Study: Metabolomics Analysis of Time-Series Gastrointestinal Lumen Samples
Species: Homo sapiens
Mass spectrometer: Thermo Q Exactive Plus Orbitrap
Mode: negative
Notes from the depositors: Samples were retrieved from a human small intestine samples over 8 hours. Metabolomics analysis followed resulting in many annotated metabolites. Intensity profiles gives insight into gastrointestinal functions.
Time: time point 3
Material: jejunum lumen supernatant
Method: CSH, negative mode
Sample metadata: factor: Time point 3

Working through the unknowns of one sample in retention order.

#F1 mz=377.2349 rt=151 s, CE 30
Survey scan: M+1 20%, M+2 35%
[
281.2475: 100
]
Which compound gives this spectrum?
Best ion formula, uncertain: C19H37O5S-. A better scan would help confirm this.
Annotated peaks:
281.2475 C18H33O2- loss of CH4O3S
Chance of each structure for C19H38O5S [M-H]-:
1-methoxy-1-oxooctadecane-2-sulfonic acid, CCCCCCCCCCCCCCCCC(C(=O)OC)S(=O)(=O)O, p=0.15
18-methoxy-18-oxooctadecane-9-sulfonic acid, CCCCCCCCC(CCCCCCCCC(=O)OC)S(=O)(=O)O, p=0.04
not listed, p=0.81

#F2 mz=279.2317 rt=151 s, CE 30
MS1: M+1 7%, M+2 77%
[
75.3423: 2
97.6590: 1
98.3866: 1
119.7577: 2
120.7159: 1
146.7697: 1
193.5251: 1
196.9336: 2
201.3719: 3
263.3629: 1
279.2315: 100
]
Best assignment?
Best ion formula, uncertain: C18H31O2-. A better scan would help confirm this.

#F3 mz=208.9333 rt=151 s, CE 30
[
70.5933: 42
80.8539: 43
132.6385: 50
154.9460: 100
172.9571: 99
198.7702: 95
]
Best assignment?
Composition C7H4Cl3O-; not identified further. A better scan would help confirm this. Some main peaks are unassigned, so the spectrum may be mixed.

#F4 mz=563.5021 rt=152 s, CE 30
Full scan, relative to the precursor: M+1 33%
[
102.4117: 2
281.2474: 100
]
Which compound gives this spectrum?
Composition C36H67O4-; not identified further. This ion alone may not settle the call.
Annotated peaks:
281.2474 C18H33O2-

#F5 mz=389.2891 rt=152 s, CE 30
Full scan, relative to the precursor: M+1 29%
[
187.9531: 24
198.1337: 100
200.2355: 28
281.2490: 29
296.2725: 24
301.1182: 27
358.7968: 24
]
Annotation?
Best ion formula, uncertain: C21H41O6-. A better scan would help confirm this. Some main peaks are unassigned, so the spectrum may be mixed.

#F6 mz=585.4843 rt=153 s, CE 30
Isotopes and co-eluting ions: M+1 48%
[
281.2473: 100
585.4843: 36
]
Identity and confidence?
Composition C36H66NaO4-; not identified further. This ion alone may not settle the call.
Annotated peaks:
281.2473 C18H33O2-
585.4843 C36H66NaO4- (precursor)

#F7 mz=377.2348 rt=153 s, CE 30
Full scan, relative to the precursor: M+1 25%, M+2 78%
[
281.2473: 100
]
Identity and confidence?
Best ion formula, uncertain: C19H37O5S-. A better scan would help confirm this.
Annotated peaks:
281.2473 C18H33O2- loss of CH4O3S
Chance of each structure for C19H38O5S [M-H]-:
1-methoxy-1-oxooctadecane-2-sulfonic acid, CCCCCCCCCCCCCCCCC(C(=O)OC)S(=O)(=O)O, p=0.15
18-methoxy-18-oxooctadecane-9-sulfonic acid, CCCCCCCCC(CCCCCCCCC(=O)OC)S(=O)(=O)O, p=0.04
not listed, p=0.81

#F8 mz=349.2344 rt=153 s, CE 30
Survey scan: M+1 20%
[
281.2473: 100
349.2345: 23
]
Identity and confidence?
Ion C19H34NaO4-, likely [M+Na-2H]- of C19H36O4; structure open. This ion alone may not settle the call.
Annotated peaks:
281.2473 C18H33O2- loss of CHNaO2
349.2345 C19H34NaO4- (precursor)

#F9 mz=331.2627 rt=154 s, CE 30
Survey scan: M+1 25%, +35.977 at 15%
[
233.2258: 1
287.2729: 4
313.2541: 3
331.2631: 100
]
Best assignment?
Ion C22H35O2-, likely [M-H]- of C22H36O2; structure open. Likely class: Fatty Acyls.
Annotated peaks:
233.2258 C17H29- loss of C5H6O2
287.2729 C21H35- loss of CO2
331.2631 C22H35O2- (precursor)

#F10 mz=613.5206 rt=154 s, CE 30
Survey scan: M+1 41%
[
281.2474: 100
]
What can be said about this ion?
Best ion formula, uncertain: C37H71O6-.

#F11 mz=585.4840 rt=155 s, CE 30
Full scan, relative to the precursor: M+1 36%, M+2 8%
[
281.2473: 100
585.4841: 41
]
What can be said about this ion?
Likely FAHFA 36:1, CCCCCCCCC=CCCCCCCCC(=O)OC(CCCCCCCCC)CCCCCCCC(=O)O or a close isomer (C36H68O4, [M+Na-2H]-). This ion alone may not settle the call.
Annotated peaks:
281.2473 C18H33O2-
585.4841 C36H66NaO4- (precursor)

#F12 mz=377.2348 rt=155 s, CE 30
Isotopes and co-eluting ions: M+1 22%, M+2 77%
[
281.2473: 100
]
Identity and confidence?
Best ion formula, uncertain: C19H37O5S-. A better scan would help confirm this.
Annotated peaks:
281.2473 C18H33O2- loss of CH4O3S
Chance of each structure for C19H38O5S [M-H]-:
1-methoxy-1-oxooctadecane-2-sulfonic acid, CCCCCCCCCCCCCCCCC(C(=O)OC)S(=O)(=O)O, p=0.15
18-methoxy-18-oxooctadecane-9-sulfonic acid, CCCCCCCCC(CCCCCCCCC(=O)OC)S(=O)(=O)O, p=0.04
not listed, p=0.81

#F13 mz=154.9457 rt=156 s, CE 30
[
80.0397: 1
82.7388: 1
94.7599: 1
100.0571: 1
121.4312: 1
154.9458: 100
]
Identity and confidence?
Best ion formula, uncertain: C7HCl2-. Possibly formed in the source.

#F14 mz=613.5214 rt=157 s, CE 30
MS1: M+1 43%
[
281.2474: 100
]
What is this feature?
Best ion formula, uncertain: C37H71O6-.

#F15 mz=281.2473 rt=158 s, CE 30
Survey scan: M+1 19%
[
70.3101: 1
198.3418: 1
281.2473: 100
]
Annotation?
Composition C18H33O2-; not identified further. This ion alone may not settle the call.
